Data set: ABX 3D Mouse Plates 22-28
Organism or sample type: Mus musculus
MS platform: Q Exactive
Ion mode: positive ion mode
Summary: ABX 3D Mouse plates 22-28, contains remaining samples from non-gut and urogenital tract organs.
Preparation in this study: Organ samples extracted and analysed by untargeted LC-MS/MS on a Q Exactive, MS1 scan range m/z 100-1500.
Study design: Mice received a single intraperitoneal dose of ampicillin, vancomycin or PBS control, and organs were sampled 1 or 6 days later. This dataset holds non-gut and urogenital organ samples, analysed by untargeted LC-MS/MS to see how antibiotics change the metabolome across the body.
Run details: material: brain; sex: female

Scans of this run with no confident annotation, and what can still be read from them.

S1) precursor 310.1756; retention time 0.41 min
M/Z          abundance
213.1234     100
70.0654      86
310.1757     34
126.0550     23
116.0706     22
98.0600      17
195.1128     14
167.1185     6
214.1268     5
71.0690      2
[M+H]+ of C15H23N3O4; probably Pro-Pro-Pro, O=C(O)C1CCCN1C(=O)C1CCCN1C(=O)C1CCCN1 or a near isomer. Class: Polypeptides.
Ranked candidates for C15H23N3O4 [M+H]+: 79% Pro-Pro-Pro, O=C(O)C1CCCN1C(=O)C1CCCN1C(=O)C1CCCN1 | 21% other
Fragment ions: 310.1757: C15H24N3O4+ precursor | 213.1234: C10H17N2O3+ (C5H7NO lost) | 195.1128: C10H15N2O2+ | 167.1185: C9H15N2O+ | 126.0550: C6H8NO2+ | 116.0706: C5H10NO2+ | 98.0600: C5H8NO+ | 70.0654: C4H8N+

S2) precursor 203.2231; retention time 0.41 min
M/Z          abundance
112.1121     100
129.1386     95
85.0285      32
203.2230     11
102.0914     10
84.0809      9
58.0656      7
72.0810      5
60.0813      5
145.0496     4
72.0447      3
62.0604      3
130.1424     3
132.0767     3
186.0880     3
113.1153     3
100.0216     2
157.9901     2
Best structure, with high confidence: Spermine, NCCCNCCCCNCCCN (C10H26N4, [M+H]+). Some main peaks are unassigned, so the spectrum may be mixed.

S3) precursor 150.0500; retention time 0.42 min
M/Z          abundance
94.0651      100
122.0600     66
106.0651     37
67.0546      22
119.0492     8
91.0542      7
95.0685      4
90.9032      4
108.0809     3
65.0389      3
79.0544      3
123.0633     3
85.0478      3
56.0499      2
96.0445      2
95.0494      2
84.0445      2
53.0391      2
Fragments with one fitting formula: 91.0542 C7H7+.

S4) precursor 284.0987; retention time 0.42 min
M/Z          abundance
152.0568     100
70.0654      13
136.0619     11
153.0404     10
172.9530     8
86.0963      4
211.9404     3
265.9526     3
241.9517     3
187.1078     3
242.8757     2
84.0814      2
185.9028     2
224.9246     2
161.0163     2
[M+H]+ of C10H13N5O5; best candidate, uncertain: Guanosine, Nc1nc2c(ncn2C2OC(CO)C(O)C2O)c(=O)[nH]1. Class: Purine nucleosides.
Ranked candidates for C10H13N5O5 [M+H]+: 65% Guanosine, Nc1nc2c(ncn2C2OC(CO)C(O)C2O)c(=O)[nH]1 | 35% other
Fragment ions: 153.0404: C5H5N4O2+ | 152.0568: C5H6N5O+ | 136.0619: C5H6N5+ | 70.0654: C4H8N+

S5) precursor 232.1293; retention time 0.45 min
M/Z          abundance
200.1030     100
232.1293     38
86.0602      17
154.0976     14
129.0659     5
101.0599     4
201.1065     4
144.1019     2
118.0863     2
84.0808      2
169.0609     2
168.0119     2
Likely formula C9H17N3O4 ([M+H]+, ion C9H18N3O4+). This scan alone may not settle the call.
Fragment ions: 232.1293: C9H18N3O4+ precursor | 200.1030: C8H14N3O3+ (CH4O lost) | 154.0976: C7H12N3O+ (C2H6O3 lost) | 129.0659: C5H9N2O2+ | 101.0599: C5H9O2+ | 86.0602: C4H8NO+

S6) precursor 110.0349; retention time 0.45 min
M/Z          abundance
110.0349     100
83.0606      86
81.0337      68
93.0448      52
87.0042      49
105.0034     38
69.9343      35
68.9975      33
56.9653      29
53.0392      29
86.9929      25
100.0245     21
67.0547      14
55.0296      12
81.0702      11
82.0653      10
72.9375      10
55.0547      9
Ion formula C4H4N3O+; adduct and structure open. Possibly formed in the source. Some main peaks are unassigned, so the spectrum may be mixed.

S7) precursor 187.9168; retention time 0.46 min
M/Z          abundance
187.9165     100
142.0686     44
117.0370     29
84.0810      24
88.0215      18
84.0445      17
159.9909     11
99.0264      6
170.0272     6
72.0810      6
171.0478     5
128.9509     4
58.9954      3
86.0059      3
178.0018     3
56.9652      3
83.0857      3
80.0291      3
Not annotated.

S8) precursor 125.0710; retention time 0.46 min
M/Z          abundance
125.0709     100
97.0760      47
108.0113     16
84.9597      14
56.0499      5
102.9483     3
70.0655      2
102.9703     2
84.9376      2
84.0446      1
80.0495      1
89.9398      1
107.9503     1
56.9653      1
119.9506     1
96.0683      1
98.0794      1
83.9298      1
Likely formula C6H8N2O ([M+H]+, ion C6H9N2O+).
Fragment ions: 125.0709: C6H9N2O+ precursor | 97.0760: C5H9N2+ (CO lost) | 70.0655: C4H8N+ (C2HNO lost) | 56.0499: C3H6N+ (C3H3NO lost)

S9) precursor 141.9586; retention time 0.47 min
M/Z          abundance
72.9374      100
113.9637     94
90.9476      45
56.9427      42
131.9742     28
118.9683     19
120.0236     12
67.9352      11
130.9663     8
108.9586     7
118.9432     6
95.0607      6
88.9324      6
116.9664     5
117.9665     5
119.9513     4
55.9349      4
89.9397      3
Likely inorganic or metal-containing ion.

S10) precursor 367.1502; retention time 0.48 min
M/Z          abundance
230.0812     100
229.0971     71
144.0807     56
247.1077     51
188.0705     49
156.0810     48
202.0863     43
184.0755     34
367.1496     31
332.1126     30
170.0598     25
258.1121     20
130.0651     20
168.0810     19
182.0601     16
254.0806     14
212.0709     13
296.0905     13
Candidate ion formulas, none certain: C17H23N2O7+, score 0.92. The first would be C17H22N2O7 as [M+H]+. If C17H23N2O7+: peaks explained: 332.1126 C17H18NO6+, 258.1121 C15H16NO3+, 254.0806 C15H12NO3+, 247.1077 C13H15N2O3+, 230.0812 C13H12NO3+, 229.0971 C13H13N2O2+, 202.0863 C12H12NO2+, 188.0705 C11H10NO2+, 184.0755 C12H10NO+, 182.0601 C12H8NO+, 170.0598 C11H8NO+, 168.0810 C12H10N+, 156.0810 C11H10N+, 144.0807 C10H10N+, 130.0651 C9H8N+. Mass differences fit H2O + NH3 to 332.1126.

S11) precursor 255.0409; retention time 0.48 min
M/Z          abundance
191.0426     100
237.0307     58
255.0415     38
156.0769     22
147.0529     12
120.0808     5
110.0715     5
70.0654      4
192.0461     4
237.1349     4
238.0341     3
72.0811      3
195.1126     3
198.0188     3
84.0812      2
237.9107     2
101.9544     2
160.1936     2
Ion formula probably C8H12N2NaO4S+.
Fragment ions: 255.0415: C8H12N2NaO4S+ precursor | 237.0307: C8H10N2NaO3S+ (H2O lost) | 191.0426: C7H8N2NaO3+ (CH4OS lost) | 147.0529: C6H8N2NaO+ | 120.0808: C8H10N+ | 70.0654: C4H8N+

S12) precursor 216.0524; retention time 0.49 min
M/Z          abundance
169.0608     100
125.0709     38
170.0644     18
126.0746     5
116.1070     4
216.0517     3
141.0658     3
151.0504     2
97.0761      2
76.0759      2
Ion formula probably C8H11N2O3S+. What was isolated is the M+1 isotope of that ion.

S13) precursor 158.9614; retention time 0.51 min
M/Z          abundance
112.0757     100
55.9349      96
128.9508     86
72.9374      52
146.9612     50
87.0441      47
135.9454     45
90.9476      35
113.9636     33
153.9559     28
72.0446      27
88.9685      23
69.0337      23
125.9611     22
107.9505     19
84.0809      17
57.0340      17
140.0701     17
Likely inorganic or metal-containing ion.

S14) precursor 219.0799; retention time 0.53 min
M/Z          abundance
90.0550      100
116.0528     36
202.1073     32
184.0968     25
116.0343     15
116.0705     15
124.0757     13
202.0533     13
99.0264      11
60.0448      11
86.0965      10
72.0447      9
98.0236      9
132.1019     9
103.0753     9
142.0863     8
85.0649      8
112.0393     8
Likely formula C8H14N2O3S ([M+H]+, ion C8H15N2O3S+). Class: Carboxylic acids and derivatives. This scan alone may not settle the call.
Fragment ions: 202.0533: C8H12NO3S+ (NH3 lost) | 142.0863: C7H12NO2+ (CH3NOS lost) | 132.1019: C6H14NO2+ (C2HNOS lost) | 124.0757: C7H10NO+ (CH5NO2S lost) | 116.0705: C5H10NO2+ | 116.0528: C5H10NS+ | 116.0343: C4H6NO3+ | 112.0393: C5H6NO2+ | 103.0753: C5H11O2+ | 99.0264: C5H7S+ | 98.0236: C4H4NO2+ | 90.0550: C3H8NO2+ | 86.0965: C5H12N+ | 85.0649: C5H9O+ | 72.0447: C3H6NO+ | 60.0448: C2H6NO+

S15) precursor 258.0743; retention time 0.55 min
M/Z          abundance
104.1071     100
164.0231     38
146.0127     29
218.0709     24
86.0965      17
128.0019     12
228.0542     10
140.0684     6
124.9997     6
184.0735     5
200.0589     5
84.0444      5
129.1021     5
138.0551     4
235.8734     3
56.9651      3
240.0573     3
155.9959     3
Fragments with one fitting formula: 104.1071 C5H14NO+, 86.0965 C5H12N+, 84.0444 C4H6NO+.

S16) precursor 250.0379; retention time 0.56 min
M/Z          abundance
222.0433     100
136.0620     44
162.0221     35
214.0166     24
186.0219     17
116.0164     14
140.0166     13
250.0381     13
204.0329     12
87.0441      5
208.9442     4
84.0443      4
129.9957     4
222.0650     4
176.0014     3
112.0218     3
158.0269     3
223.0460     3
Ion formula probably C8H12NO6S+.
Fragment ions: 250.0381: C8H12NO6S+ precursor | 222.0433: C7H12NO5S+ (CO lost) | 214.0166: C8H8NO4S+ (2 H2O lost) | 204.0329: C7H10NO4S+ (CH2O2 lost) | 186.0219: C7H8NO3S+ (CH2O2 + H2O lost) | 162.0221: C5H8NO3S+ (C3H4O3 lost) | 140.0166: C6H6NOS+ | 116.0164: C4H6NOS+ | 87.0441: C4H7O2+ | 84.0443: C4H6NO+

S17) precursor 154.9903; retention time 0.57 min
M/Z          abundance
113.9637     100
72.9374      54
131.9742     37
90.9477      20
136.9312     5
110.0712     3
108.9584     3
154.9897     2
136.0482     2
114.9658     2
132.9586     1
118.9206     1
Likely inorganic or metal-containing ion.

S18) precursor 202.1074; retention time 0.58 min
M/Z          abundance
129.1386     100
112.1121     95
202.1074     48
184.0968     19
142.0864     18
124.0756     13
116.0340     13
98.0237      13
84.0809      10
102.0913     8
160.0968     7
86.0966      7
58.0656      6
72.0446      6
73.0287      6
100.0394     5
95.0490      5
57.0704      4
[M+H-H2O]+ of C9H17NO5, probably pantothenic acid, CC(C)(CO)C(O)C(=O)NCCC(=O)O.
Ranked candidates for C9H17NO5 [M+H-H2O]+: 83% pantothenic acid, CC(C)(CO)C(O)C(=O)NCCC(=O)O | 17% other
Fragment ions: 202.1074: C9H16NO4+ precursor | 184.0968: C9H14NO3+ (H2O lost) | 160.0968: C7H14NO3+ (C2H2O lost) | 142.0864: C7H12NO2+ (C2H4O2 lost) | 124.0756: C7H10NO+ (C2H6O3 lost) | 116.0340: C4H6NO3+ (piece *C(=O)NCCC(=O)O) | 112.1121: C7H14N+ (C2H2O4 lost) | 102.0913: C5H12NO+ | 100.0394: C4H6NO2+ | 98.0237: C4H4NO2+ | 95.0490: C6H7O+ | 86.0966: C5H12N+ | 84.0809: C5H10N+ | 73.0287: C3H5O2+ | 72.0446: C3H6NO+ | 58.0656: C3H8N+ | 57.0704: C4H9+

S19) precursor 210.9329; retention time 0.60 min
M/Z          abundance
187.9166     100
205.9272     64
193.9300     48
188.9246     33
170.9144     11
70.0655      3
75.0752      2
Likely inorganic or metal-containing ion.

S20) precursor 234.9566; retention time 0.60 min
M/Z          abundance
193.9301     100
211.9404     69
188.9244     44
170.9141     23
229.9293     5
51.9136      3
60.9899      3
Likely inorganic or metal-containing ion.

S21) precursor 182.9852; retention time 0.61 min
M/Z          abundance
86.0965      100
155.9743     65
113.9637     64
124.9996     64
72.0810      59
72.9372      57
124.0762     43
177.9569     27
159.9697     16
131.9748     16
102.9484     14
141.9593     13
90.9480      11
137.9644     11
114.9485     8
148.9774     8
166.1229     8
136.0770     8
Likely inorganic or metal-containing ion.

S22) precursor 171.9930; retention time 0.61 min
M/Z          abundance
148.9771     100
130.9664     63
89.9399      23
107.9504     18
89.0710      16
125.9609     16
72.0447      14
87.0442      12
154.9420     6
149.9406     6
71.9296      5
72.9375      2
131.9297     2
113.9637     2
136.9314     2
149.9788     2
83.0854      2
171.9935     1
Likely inorganic or metal-containing ion.

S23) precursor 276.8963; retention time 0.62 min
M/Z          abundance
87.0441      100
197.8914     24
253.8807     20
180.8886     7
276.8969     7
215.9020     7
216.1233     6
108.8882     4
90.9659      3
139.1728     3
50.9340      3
Likely inorganic or metal-containing ion. This scan alone may not settle the call.

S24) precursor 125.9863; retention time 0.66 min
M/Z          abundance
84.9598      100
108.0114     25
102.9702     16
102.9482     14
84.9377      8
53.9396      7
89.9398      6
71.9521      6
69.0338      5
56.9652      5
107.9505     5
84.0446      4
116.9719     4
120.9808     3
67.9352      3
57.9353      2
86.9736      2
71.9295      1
Likely inorganic or metal-containing ion.

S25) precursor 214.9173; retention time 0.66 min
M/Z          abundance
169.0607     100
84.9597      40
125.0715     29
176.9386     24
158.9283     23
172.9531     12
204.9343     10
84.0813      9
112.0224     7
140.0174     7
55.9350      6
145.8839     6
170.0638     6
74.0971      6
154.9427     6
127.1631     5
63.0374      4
Likely inorganic or metal-containing ion. This scan alone may not settle the call.
